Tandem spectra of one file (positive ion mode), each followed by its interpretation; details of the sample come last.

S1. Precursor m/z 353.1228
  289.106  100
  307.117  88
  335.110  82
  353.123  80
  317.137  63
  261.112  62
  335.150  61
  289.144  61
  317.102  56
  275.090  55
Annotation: Precursor loses 2 H2O to 317.102, CH2O2 to 307.117, CH2O2 + H2O to 289.106. Peaks explained: 317.102 C17H17O6+, 289.106 C16H17O5+, 261.112 C15H17O4+. Ion C17H21O8+, likely [M+H]+ of C17H20O8; structure open. RT 11.7 min.

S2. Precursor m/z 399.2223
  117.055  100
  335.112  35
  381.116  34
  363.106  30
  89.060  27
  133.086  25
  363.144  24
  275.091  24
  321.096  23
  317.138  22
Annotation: [M+H]+ of C17H34O10; a weak lead is COC(=O)COCCOCCOCCOCCOCCOCCOCCO or something close to it. Much of the strong signal is not assigned to this ion. RT 11.8 min.

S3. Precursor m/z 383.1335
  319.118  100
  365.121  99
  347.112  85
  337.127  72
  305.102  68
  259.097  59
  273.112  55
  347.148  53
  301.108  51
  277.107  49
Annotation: Precursor loses 2 H2O to 347.112, CH2O2 to 337.127, CH2O2 + H2O to 319.118. RT 11.7 min.

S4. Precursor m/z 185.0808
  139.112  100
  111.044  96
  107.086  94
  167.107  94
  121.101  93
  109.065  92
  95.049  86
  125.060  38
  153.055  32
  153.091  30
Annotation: Precursor loses CH4O to 153.055, C2H4O2 to 125.060. Composition C9H13O4+; not identified further. RT 11.8 min.

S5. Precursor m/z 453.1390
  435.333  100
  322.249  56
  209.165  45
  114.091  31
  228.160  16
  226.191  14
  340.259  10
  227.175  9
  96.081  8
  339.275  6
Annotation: Small ions: 114.091 C6H12NO+, 96.081 C6H10N+. RT 11.8 min.

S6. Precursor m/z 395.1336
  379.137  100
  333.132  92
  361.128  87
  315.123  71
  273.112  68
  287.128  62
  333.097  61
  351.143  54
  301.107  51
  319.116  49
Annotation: Main product ions: 333.097 C17H17O7+, 315.123 C18H19O5+, 301.107 C17H17O5+, 287.128 C17H19O4+, 273.112 C16H17O4+. Ion C19H23O9+, likely [M+H]+ of C19H22O9; structure open. RT 11.8 min.

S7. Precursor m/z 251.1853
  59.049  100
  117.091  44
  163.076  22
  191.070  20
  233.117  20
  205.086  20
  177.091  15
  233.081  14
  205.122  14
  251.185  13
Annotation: Tentatively Tetrapropylene glycol, CC(O)COC(C)COC(C)COC(C)CO (C12H26O5, [M+H]+). Likely class: Organooxygen compounds. RT 11.9 min.
Possible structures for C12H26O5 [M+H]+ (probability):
Tetrapropylene glycol, CC(O)COC(C)COC(C)COC(C)CO (0.69)
other (0.31)

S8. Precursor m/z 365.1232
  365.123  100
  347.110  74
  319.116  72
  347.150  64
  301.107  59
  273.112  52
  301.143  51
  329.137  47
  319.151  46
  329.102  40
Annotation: Precursor loses 2 H2O to 329.102, CH2O2 + H2O to 301.107. Main product ions: 329.102 C18H17O6+, 301.107 C17H17O5+, 273.112 C16H17O4+. Composition C18H21O8+; not identified further. RT 11.9 min.

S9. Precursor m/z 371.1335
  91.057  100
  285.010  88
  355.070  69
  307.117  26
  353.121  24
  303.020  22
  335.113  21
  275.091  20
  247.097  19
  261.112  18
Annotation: Precursor loses 2 H2O to 335.113, CH2O2 + H2O to 307.117. Ion C17H23O9+, likely [M+H]+ of C17H22O9; structure open. RT 11.5 min.

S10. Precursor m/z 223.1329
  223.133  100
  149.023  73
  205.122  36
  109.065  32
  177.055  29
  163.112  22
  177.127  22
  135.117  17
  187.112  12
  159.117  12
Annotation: Precursor loses H2O to 205.122, 2 H2O to 187.112, CH2O2 to 177.127, C2H4O2 to 163.112. Ion C13H19O3+, likely [M+H]+ of C13H18O3; structure open. RT 11.6 min.

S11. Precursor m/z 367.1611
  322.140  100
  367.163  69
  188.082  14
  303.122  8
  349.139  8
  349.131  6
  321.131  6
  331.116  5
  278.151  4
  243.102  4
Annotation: Precursor loses CH3NO to 322.140. Formula candidates: C16H23N4O6+ (score 0.21, explains 66%). RT 11.6 min.

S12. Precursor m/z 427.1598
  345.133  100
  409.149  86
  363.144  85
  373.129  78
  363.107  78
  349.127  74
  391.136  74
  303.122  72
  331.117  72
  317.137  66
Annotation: Precursor loses H2O to 409.149, 3 H2O to 373.129, CH2O2 + H2O to 363.144. Ion C20H27O10+, likely [M+H]+ of C20H26O10; structure open. RT 11.7 min.

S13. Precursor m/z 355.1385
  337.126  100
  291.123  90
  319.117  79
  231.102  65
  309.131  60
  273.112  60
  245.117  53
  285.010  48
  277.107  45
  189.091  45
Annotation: Precursor loses 2 H2O to 319.117, CH2O2 + H2O to 291.123. Ion C17H23O8+, likely [M+H]+ of C17H22O8; structure open. RT 11.7 min.

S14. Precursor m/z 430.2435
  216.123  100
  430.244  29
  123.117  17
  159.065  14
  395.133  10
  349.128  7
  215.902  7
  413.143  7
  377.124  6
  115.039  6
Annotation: [M+H]+ of C21H35NO8; a weak lead is COC(=O)CCC(=O)OCCN1C(C)(C)CC(OC(=O)CCC(=O)OC)CC1(C)C or something close to it. Likely class: Carboxylic acids and derivatives. RT 11.7 min.
Possible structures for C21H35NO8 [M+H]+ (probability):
COC(=O)CCC(=O)OCCN1C(C)(C)CC(OC(=O)CCC(=O)OC)CC1(C)C (0.27)
CC1(C)CC(OC(=O)CCCC(=O)O)CC(C)(C)N1CCOC(=O)CCCC(=O)O (in silico) (0.03)
other (0.70)

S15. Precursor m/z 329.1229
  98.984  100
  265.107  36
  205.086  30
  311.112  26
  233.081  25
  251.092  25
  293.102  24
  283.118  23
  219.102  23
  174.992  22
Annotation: Precursor loses H2O to 311.112, 2 H2O to 293.102, CH2O2 to 283.118, CH2O2 + H2O to 265.107. Ion C15H21O8+, likely [M+H]+ of C15H20O8; structure open. RT 11.7 min.

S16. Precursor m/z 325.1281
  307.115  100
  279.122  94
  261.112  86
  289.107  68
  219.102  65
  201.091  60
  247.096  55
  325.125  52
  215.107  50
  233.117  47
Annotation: Precursor loses 2 H2O to 289.107, CH2O2 to 279.122, CH2O2 + H2O to 261.112. Ion C16H21O7+, likely [M+H]+ of C16H20O7; structure open. RT 11.6 min.

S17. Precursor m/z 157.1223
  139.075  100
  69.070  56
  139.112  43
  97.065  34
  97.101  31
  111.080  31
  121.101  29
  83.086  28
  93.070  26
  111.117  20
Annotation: Precursor loses H2O to 139.112, 2 H2O to 121.101, C2H6O to 111.080, C2H4O2 to 97.101. Ion C9H17O2+, likely [M+H]+ of C9H16O2; structure open. RT 11.7 min.

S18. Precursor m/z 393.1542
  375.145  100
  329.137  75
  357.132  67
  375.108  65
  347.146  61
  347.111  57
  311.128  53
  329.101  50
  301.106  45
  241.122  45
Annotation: Precursor loses 2 H2O to 357.132. RT 11.8 min.

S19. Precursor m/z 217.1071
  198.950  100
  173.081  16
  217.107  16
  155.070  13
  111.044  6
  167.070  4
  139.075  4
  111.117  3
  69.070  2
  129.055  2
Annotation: Fragments: 173.081 C8H13O4+, 155.070 C8H11O3+, 111.044 C6H7O2+. Tentative composition C10H17O5+. Much of the strong signal is not assigned to this ion. RT 12.0 min.

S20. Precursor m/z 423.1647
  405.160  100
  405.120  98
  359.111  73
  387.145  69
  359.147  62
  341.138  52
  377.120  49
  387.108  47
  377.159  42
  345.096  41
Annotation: Precursor loses 2 H2O to 387.145, CH2O2 to 377.159. Composition C21H27O9+; not identified further. This scan alone may not settle the call. RT 11.6 min.

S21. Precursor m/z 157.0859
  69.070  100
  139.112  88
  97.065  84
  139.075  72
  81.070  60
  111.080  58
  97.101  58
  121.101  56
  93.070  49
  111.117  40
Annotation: Precursor loses H2O to 139.075, CH2O2 to 111.080, C2H4O2 to 97.065, CH2O2 + H2O to 93.070. Main product ions: 139.075 C8H11O2+, 111.080 C7H11O+, 97.065 C6H9O+, 93.070 C7H9+, 81.070 C6H9+, 69.070 C5H9+. Ion C8H13O3+, likely [M+H]+ of C8H12O3; structure open. RT 11.5 min.

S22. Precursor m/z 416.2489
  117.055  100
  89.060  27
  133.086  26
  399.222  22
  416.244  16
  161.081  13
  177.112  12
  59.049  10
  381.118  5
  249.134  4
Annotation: Precursor loses NH3 to 399.222. [M+NH4]+ of C17H34O10; a weak lead is COC(=O)COCCOCCOCCOCCOCCOCCOCCO or something close to it. Likely class: Carboxylic acids and derivatives. RT 11.8 min.
Possible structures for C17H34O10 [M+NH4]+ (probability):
COC(=O)COCCOCCOCCOCCOCCOCCOCCO (0.38)
other (0.62)

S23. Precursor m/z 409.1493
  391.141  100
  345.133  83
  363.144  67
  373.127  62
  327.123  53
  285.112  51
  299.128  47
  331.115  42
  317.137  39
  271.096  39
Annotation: Precursor loses 2 H2O to 373.127, CH2O2 to 363.144, CH2O2 + H2O to 345.133. RT 11.9 min.

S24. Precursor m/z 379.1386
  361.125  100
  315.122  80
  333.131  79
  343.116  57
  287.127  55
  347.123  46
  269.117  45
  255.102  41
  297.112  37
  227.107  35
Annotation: Precursor loses CH2O2 + H2O to 315.122. RT 11.6 min.

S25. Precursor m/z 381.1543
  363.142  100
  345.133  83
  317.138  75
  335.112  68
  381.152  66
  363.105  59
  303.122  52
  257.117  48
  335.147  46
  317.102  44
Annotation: Precursor loses 2 H2O to 345.133, C2H6O to 335.112, CH2O2 + H2O to 317.138. RT 12.0 min.

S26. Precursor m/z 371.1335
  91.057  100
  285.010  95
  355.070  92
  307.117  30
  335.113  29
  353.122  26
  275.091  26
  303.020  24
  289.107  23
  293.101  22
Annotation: Precursor loses 2 H2O to 335.113, CH2O2 + H2O to 307.117. Fragments: 335.113 C17H19O7+, 307.117 C16H19O6+, 289.107 C16H17O5+, 275.091 C15H15O5+. Ion C17H23O9+, likely [M+H]+ of C17H22O9; structure open. RT 11.9 min.
Possible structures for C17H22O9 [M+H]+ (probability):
CC(=O)OC1CC(C)C23CC(OC(=O)C2O)C2(O)C(=O)OCC2(C)C13O (0.14)
other (0.86)

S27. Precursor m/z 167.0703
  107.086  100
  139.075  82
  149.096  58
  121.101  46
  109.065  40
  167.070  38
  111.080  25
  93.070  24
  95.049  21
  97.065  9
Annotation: Precursor loses CO to 139.075, C2H2O3 to 93.070. Assigned ions: 139.075 C8H11O2+, 111.080 C7H11O+, 109.065 C7H9O+. Ion C9H11O3+, likely [M+H]+ of C9H10O3; structure open. RT 11.9 min.

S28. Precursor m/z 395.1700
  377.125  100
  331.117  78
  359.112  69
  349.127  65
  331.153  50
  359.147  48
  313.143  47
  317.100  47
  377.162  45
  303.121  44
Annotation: Fragments: 331.117 C18H19O6+, 313.143 C19H21O4+. Ion C20H27O8+, likely [M+H]+ of C20H26O8; structure open. RT 11.9 min.

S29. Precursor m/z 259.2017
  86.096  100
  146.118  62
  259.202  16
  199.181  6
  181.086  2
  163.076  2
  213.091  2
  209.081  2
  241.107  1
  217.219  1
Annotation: [M+H]+ of C13H26N2O3; a weak lead is Leu-leu-ome, COC(=O)C(CC(C)C)NC(=O)C(N)CC(C)C or something close to it. Likely class: Carboxylic acids and derivatives. RT 11.8 min.
Possible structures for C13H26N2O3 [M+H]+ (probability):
Leu-leu-ome, COC(=O)C(CC(C)C)NC(=O)C(N)CC(C)C (0.52)
other (0.48)

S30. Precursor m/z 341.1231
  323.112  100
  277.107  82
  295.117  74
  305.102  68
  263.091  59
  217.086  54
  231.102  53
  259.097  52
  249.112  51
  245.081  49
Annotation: Precursor loses 2 H2O to 305.102, CH2O2 to 295.117, CH2O2 + H2O to 277.107. Ion C16H21O8+, likely [M+H]+ of C16H20O8; structure open. RT 12.0 min.

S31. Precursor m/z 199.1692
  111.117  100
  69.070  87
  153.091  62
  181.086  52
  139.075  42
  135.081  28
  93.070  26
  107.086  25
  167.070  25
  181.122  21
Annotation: Tentatively 5-Dodecanolide, CCCCCCCC1CCCC(=O)O1 (C12H22O2, [M+H]+). Likely class: Lactones. RT 11.5 min.
Possible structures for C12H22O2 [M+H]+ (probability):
5-Dodecanolide, CCCCCCCC1CCCC(=O)O1 (0.56)
5,5-dibutyloxolan-2-one, CCCCC1(CCCC)CCC(=O)O1 (0.07)
3-hexyl-5-prop-2-enyldioxolane, C=CCC1CC(CCCCCC)OO1 (0.05)
other (0.32)

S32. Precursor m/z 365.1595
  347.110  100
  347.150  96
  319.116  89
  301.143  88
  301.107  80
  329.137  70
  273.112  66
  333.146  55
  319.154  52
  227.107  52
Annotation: Precursor loses H2O to 347.150, CH2O2 to 319.154, CH2O2 + H2O to 301.143. Ion C19H25O7+, likely [M+H]+ of C19H24O7; structure open. RT 12.0 min.

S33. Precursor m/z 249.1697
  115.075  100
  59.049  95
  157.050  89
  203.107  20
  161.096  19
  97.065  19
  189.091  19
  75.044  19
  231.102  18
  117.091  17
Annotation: Ion C12H25O5+, likely [M+H]+ of C12H24O5; structure open. Likely class: Organooxygen compounds. This scan alone may not settle the call. RT 12.0 min.
Possible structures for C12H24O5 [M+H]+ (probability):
2-[2-[2-(oxiran-2-ylmethoxy)propoxy]propoxy]propan-1-ol, CC(CO)OCC(C)OCC(C)OCC1CO1 (0.08)
CC(O)COC(C)COC(C)COCC1CO1 (0.06)
other (0.86)

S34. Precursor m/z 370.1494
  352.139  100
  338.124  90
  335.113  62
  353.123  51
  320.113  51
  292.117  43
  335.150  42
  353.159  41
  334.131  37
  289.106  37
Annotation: Precursor loses NH3 to 353.123, H2O to 352.139, CH4O to 338.124, H2O + NH3 to 335.113. Formula candidates: C17H24NO8+ (score 0.91, explains 58%). If C17H24NO8+: fragment formulas: 353.123 C17H21O8+, 352.139 C17H22NO7+, 338.124 C16H20NO7+, 335.113 C17H19O7+, 320.113 C16H18NO6+. RT 11.8 min.

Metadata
Source given for the study: environmental samples
Method: laboratory 24
Extract: PPL solid-phase extraction
Material: marine dissolved organic matter, PPL extract
Study: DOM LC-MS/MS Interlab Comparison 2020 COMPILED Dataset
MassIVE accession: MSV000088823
